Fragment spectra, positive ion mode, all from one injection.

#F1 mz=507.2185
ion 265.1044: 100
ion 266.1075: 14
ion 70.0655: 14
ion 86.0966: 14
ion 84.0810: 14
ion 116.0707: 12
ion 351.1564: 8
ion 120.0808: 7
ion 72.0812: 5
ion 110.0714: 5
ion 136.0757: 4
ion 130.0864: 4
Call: Small ions: 120.0808 C8H10N+, 116.0707 C5H10NO2+, 86.0966 C5H12N+, 84.0810 C5H10N+, 72.0812 C4H10N+, 70.0655 C4H8N+. It comes off at 136 s.

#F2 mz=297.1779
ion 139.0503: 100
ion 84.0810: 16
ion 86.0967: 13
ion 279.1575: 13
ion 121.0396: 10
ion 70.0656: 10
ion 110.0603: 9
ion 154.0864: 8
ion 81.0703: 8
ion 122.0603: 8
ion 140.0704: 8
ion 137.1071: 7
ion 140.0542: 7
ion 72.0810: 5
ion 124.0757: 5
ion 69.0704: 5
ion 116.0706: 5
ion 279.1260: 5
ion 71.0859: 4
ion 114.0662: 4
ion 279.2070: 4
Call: Small ions: 86.0967 C5H12N+, 84.0810 C5H10N+, 81.0703 C6H9+, 72.0810 C4H10N+, 70.0656 C4H8N+. It comes off at 137 s.

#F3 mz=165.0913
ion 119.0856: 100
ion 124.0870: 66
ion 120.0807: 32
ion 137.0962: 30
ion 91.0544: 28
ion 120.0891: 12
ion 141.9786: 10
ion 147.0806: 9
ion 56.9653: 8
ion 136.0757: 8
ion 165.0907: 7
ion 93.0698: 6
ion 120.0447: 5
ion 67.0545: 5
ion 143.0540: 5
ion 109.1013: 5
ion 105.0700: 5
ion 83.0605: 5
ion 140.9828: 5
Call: Precursor loses CO to 137.0962, CH2O2 to 119.0856. Small ions: 137.0962 C9H13O+, 136.0757 C8H10NO+, 120.0807 C8H10N+, 119.0856 C9H11+, 93.0698 C7H9+, 91.0544 C7H7+, 67.0545 C5H7+. It comes off at 137 s.

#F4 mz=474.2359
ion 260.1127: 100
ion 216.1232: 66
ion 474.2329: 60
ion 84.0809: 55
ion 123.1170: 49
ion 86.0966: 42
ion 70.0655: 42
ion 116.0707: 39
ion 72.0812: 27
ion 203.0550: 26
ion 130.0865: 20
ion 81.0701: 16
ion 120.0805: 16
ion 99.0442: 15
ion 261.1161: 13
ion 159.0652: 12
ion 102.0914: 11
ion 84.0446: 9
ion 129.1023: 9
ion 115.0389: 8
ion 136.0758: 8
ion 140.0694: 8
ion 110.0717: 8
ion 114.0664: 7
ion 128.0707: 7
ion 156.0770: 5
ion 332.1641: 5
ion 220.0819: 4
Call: Small ions: 136.0758 C8H10NO+, 130.0865 C6H12NO2+, 129.1023 C6H13N2O+, 128.0707 C6H10NO2+, 123.1170 C9H15+, 120.0805 C8H10N+, 116.0707 C5H10NO2+, 115.0389 C5H7O3+, 102.0914 C5H12NO+, 99.0442 C5H7O2+, 86.0966 C5H12N+, 84.0809 C5H10N+, 84.0446 C4H6NO+, 81.0701 C6H9+, 72.0812 C4H10N+, 70.0655 C4H8N+. It comes off at 137 s.

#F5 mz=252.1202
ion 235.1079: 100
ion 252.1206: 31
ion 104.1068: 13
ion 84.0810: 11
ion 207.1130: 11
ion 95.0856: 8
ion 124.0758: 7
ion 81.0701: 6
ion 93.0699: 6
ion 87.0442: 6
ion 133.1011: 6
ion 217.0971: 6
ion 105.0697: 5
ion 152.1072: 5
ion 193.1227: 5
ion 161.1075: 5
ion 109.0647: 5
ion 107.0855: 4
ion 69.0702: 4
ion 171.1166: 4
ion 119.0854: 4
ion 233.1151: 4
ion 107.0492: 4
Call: Ion formula C11H19NNaO4+; adduct and structure open. Another ion of the same compound would help confirm this. Some main peaks are unassigned, so the spectrum may be mixed. It comes off at 137 s.

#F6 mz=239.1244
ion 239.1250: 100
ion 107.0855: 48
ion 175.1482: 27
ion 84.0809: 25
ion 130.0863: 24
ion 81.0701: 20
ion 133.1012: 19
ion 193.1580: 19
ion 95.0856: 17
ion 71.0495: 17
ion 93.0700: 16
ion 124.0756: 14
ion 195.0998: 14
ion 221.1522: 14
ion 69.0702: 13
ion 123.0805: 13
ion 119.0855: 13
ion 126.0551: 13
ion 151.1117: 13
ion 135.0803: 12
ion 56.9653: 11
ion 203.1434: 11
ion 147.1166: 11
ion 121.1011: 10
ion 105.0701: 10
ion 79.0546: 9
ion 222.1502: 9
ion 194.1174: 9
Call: Small ions: 130.0863 C6H12NO2+, 95.0856 C7H11+, 81.0701 C6H9+, 71.0495 C4H7O+, 69.0702 C5H9+. It comes off at 138 s.

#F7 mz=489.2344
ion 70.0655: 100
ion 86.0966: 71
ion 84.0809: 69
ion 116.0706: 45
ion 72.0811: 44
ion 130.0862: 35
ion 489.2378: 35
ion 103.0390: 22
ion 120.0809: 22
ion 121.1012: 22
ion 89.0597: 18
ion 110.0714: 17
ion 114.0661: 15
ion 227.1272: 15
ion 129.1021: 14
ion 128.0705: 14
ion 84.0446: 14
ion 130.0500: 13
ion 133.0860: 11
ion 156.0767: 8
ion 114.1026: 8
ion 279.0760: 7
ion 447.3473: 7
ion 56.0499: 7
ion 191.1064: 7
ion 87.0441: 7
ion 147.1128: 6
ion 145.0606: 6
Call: Small ions: 156.0767 C6H10N3O2+, 147.1128 C6H15N2O2+, 145.0606 C5H9N2O3+, 130.0500 C5H8NO3+, 120.0809 C8H10N+, 116.0706 C5H10NO2+, 114.1026 C5H12N3+, 114.0661 C4H8N3O+, 103.0390 C4H7O3+, 89.0597 C4H9O2+, 87.0441 C4H7O2+, 86.0966 C5H12N+, 84.0809 C5H10N+, 84.0446 C4H6NO+, 72.0811 C4H10N+, 70.0655 C4H8N+, 56.0499 C3H6N+. Formula candidates: C24H33N4O7+ (100% of fragment height). It comes off at 138 s.

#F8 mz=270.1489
ion 270.1488: 100 [C17H20NO2+ precursor]
ion 170.0965: 57 [C12H12N+ loss of C5H8O2]
ion 101.0598: 13 [C5H9O2+ loss of C12H11N]
ion 55.0548: 10 [C4H7+]
ion 107.0491: 8 [C7H7O+ loss of C10H13NO]
ion 84.0809: 8 [C5H10N+ loss of C12H10O2]
ion 171.0997: 7
ion 83.0493: 5 [C5H7O+ loss of C12H13NO]
ion 235.1331: 3
ion 81.0702: 3 [C6H9+ loss of C11H11NO2]
ion 253.1956: 3
ion 86.0965: 3 [C5H12N+ loss of C12H8O2]
ion 224.1417: 2
ion 105.0698: 2 [C8H9+ loss of C9H11NO2]
ion 112.0758: 2 [C6H10NO+ loss of C11H10O]
ion 211.1318: 2
ion 70.0654: 2 [C4H8N+]
Call: Best ion formula, uncertain: C17H20NO2+. It comes off at 138 s.
Ranked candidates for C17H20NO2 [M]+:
- O=C(O)CCCC[n+]1ccc(Cc2ccccc2)cc1 (in silico), p=6%
- O=C(O)CCCC[n+]1cccc(Cc2ccccc2)c1 (in silico), p=6%
- other, p=88%

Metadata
Organism: Mus musculus
Mass spectrometer: Q Exactive
Study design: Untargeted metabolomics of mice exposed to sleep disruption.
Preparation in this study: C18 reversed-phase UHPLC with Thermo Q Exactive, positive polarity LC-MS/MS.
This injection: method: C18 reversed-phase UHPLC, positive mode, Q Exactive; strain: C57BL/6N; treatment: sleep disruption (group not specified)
Study: ONR MouseStudy
